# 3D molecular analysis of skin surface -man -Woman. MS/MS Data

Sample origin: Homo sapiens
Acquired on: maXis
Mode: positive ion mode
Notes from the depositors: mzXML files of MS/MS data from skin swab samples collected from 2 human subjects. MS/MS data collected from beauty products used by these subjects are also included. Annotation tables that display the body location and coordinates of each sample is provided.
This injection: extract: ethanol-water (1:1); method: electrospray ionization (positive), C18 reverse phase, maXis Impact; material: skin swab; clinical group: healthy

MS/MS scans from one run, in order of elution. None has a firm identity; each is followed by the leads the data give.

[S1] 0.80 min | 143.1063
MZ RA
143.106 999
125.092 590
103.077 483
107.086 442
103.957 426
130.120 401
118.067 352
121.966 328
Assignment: Ion formula probably C8H15O2+.

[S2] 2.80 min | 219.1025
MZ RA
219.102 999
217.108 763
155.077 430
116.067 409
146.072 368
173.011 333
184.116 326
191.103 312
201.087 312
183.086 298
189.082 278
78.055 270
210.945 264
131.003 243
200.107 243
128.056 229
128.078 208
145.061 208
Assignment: Ion formula probably C13H15O3+. A better scan would help confirm this. Much of the strong signal is not assigned to this ion.

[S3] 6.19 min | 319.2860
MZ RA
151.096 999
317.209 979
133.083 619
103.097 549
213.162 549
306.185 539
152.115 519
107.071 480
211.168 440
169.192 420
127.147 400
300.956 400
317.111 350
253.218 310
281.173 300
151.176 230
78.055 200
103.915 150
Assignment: Ion formula probably C18H39O4+. A better scan would help confirm this. Much of the strong signal is not assigned to this ion.

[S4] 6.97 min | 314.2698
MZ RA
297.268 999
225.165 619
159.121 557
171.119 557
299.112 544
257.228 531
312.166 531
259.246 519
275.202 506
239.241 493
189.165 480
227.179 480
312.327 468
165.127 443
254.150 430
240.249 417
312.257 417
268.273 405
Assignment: Ion formula probably C18H36NO3+. Much of the strong signal is not assigned to this ion.

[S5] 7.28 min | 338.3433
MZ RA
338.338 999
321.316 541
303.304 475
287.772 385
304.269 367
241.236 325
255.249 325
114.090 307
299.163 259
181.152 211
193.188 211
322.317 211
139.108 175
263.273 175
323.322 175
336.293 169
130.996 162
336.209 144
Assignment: Ion formula probably C22H44NO+. A better scan would help confirm this. Much of the strong signal is not assigned to this ion.

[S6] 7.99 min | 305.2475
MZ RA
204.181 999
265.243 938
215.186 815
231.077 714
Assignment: Ion formula probably C18H34NaO2+. This ion alone may not settle the call.

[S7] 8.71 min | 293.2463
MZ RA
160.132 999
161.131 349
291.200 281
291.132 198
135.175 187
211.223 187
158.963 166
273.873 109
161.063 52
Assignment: Ion formula probably C14H33N2O4+. A better scan would help confirm this.

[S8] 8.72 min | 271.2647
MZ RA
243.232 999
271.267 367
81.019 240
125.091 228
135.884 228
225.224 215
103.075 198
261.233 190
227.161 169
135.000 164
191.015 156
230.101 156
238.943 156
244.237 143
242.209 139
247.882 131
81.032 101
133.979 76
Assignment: Ion formula probably C17H35O2+. A better scan would help confirm this.

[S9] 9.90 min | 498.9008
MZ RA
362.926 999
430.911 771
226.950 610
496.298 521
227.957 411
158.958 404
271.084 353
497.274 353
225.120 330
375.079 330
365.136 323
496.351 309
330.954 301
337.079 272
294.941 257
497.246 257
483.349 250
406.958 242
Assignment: Reads as inorganic or metal-containing ion. A better scan would help confirm this.
